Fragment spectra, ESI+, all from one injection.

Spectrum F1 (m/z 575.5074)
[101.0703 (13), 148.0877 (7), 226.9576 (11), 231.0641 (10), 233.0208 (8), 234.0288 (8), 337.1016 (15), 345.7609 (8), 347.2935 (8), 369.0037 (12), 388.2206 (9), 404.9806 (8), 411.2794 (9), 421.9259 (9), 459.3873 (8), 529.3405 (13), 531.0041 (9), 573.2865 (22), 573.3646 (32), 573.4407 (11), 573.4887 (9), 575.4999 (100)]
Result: Fragments with one fitting formula: 101.0703 C4H9N2O+. tR 10.0 min.

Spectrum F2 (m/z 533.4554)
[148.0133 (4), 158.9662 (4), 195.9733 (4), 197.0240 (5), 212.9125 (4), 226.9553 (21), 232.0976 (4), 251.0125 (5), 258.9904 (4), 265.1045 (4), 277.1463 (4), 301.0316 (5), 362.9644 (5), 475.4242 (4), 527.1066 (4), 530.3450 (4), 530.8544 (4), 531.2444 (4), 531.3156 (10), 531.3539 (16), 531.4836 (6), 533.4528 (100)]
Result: Composition C32H62NaO4+; not identified further. Another ion of the same compound would help confirm this. tR 10.0 min.

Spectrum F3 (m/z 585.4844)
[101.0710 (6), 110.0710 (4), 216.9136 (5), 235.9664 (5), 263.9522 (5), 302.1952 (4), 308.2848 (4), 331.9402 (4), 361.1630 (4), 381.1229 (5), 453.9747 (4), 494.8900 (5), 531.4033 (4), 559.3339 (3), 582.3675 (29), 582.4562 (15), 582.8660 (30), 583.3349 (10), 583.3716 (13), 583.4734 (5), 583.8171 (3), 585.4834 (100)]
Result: Best ion formula, uncertain: C36H66NaO4+. This scan alone may not settle the call. tR 10.1 min.

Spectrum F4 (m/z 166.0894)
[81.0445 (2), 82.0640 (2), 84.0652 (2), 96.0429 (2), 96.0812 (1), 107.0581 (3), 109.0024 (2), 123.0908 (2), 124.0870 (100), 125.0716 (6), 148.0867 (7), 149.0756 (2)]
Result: Unassigned. tR 10.1 min.

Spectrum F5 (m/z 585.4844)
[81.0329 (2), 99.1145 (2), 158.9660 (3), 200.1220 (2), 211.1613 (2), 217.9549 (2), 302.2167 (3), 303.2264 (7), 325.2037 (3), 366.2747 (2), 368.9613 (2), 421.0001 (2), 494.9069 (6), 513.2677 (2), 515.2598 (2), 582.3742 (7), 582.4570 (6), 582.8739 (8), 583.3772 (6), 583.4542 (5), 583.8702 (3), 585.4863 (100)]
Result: Best ion formula, uncertain: C36H66NaO4+. This scan alone may not settle the call. tR 10.1 min.

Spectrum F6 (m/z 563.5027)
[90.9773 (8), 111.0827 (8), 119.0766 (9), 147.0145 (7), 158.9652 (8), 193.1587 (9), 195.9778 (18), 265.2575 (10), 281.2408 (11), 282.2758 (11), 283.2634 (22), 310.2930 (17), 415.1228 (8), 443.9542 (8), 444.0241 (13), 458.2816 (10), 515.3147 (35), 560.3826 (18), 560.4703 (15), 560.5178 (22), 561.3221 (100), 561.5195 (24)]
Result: Composition C36H67O4+; not identified further. This scan alone may not settle the call. Much of the strong signal is not assigned to this ion. tR 10.1 min.

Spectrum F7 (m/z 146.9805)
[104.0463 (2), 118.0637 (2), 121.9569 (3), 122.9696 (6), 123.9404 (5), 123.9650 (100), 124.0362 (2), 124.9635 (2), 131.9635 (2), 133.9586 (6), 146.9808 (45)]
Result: Reads as inorganic or metal-containing ion. (p = 0.80). tR 10.1 min.

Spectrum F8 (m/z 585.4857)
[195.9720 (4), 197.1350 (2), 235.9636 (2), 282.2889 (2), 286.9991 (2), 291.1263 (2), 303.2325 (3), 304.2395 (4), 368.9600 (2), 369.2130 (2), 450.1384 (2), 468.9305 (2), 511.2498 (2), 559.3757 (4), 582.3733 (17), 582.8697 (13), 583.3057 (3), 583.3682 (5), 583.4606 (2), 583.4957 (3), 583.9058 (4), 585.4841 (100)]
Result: Composition C36H66NaO4+; not identified further. This scan alone may not settle the call. tR 10.1 min.

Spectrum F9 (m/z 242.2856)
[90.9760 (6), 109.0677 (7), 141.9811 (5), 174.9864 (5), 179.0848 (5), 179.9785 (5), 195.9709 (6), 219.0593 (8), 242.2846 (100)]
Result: Best ion formula, uncertain: C16H36N+. tR 10.1 min.

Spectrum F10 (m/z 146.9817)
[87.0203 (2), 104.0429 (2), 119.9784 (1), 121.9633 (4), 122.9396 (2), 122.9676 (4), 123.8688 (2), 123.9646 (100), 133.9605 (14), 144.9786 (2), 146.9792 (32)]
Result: Reads as inorganic or metal-containing ion. (p = 0.80). tR 10.1 min.

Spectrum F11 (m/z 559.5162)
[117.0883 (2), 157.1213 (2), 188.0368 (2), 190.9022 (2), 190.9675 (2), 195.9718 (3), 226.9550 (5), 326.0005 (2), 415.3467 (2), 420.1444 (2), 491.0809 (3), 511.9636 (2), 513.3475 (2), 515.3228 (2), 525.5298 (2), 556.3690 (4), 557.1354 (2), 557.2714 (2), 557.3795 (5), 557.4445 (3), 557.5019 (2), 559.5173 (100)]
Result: Best ion formula, uncertain: C34H68N2NaO2+. Another ion of the same compound would help confirm this. tR 10.3 min.

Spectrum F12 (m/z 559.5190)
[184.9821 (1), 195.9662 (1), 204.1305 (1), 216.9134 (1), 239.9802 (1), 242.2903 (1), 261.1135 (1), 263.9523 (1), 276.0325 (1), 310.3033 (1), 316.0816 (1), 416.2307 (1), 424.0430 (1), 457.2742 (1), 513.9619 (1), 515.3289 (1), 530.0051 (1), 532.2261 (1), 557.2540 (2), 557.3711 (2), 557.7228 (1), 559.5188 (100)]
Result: Best ion formula, uncertain: C34H68N2NaO2+. Another ion of the same compound would help confirm this. tR 10.3 min.

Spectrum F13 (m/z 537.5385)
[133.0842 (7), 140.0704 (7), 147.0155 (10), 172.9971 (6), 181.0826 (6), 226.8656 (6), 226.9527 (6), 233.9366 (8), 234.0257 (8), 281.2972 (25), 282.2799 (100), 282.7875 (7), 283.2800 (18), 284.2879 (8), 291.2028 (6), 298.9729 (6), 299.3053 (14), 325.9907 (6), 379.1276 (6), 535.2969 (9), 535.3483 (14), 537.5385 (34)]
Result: Likely formula C34H68N2O2 ([M+H]+, ion C34H69N2O2+). This scan alone may not settle the call. (p = 0.75). tR 10.3 min.
Peaks: 140.0704 C7H10NO2+; 282.2799 C18H36NO+; 299.3053 C18H39N2O+; 537.5385 C34H69N2O2+ precursor
Ranked candidates for C34H68N2O2 [M+H]+: 26% N-[2-(hexadecanoylamino)ethyl]hexadecanamide, CCCCCCCCCCCCCCCC(=O)NCCNC(=O)CCCCCCCCCCCCCCC; 6% 2-hexyl-N-[2-(2-hexyldecanoylamino)ethyl]decanamide, CCCCCCCCC(CCCCCC)C(=O)NCCNC(=O)C(CCCCCC)CCCCCCCC; 68% something else

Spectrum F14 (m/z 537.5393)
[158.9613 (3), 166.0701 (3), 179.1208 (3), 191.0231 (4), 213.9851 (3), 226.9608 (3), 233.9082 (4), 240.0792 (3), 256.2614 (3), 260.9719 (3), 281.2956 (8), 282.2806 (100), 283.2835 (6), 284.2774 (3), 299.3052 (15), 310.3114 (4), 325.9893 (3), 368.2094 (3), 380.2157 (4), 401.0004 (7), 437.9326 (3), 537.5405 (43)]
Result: [M+H]+ of C34H68N2O2; a weak lead is N-[2-(hexadecanoylamino)ethyl]hexadecanamide, CCCCCCCCCCCCCCCC(=O)NCCNC(=O)CCCCCCCCCCCCCCC or something close to it. (p = 0.66). tR 10.4 min.
Peaks: 281.2956 C18H37N2+; 282.2806 C18H36NO+; 299.3052 C18H39N2O+; 537.5405 C34H69N2O2+ precursor
Ranked candidates for C34H68N2O2 [M+H]+: 66% N-[2-(hexadecanoylamino)ethyl]hexadecanamide, CCCCCCCCCCCCCCCC(=O)NCCNC(=O)CCCCCCCCCCCCCCC; 34% something else

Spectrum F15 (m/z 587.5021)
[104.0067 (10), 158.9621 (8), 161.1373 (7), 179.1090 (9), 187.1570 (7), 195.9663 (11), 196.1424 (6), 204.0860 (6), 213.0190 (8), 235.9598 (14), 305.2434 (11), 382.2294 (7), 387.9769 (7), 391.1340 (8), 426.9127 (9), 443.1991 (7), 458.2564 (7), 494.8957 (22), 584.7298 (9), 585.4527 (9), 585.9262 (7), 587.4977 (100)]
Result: Best ion formula, uncertain: C36H68NaO4+. Another ion of the same compound would help confirm this. tR 10.4 min.

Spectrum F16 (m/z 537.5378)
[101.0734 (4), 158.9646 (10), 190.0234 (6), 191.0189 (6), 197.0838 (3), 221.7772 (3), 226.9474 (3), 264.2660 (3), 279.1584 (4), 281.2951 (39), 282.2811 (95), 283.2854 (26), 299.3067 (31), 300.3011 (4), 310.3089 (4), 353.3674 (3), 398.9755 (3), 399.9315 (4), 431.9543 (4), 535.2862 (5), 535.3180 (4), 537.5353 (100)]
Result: [M+H]+ of C34H68N2O2; a weak lead is N-[2-(hexadecanoylamino)ethyl]hexadecanamide, CCCCCCCCCCCCCCCC(=O)NCCNC(=O)CCCCCCCCCCCCCCC or something close to it. Class: Fatty Acyls. (p = 0.68). tR 10.4 min.
Peaks: 281.2951 C18H37N2+; 282.2811 C18H36NO+; 299.3067 C18H39N2O+; 310.3089 C20H40NO+; 537.5353 C34H69N2O2+ precursor
Ranked candidates for C34H68N2O2 [M+H]+: 68% N-[2-(hexadecanoylamino)ethyl]hexadecanamide, CCCCCCCCCCCCCCCC(=O)NCCNC(=O)CCCCCCCCCCCCCCC; 32% something else

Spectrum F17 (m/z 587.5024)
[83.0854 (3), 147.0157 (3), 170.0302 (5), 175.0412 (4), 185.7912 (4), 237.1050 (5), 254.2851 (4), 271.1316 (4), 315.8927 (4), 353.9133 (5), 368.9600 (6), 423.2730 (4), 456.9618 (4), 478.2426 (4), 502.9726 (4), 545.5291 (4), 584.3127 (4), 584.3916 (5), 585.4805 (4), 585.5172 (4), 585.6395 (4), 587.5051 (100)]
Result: Best ion formula, uncertain: C36H68NaO4+. Another ion of the same compound would help confirm this. tR 10.4 min.

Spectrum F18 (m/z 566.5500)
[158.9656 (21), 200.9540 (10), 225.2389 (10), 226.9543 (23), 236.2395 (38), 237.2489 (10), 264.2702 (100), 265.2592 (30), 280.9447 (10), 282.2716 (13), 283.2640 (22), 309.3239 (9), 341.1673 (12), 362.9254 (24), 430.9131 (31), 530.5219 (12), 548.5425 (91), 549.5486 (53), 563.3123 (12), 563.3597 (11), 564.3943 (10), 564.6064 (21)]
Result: Likely the lipid Cer 36:1;O2 (C36H71NO3, [M+H]+). tR 10.5 min.

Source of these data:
Organism: Homo sapiens
MS platform: impact
Preparation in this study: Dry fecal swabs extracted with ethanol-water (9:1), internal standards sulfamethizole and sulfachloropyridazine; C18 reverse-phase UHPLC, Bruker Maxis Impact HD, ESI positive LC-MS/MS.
Sample: material: feces; clinical group: healthy; extract: ethanol-water (9:1); method: C18 reverse phase, ESI positive, Maxis Impact HD; time: day 6
Data set: Malawi Legume Study
Tags: Stool, metabolomics
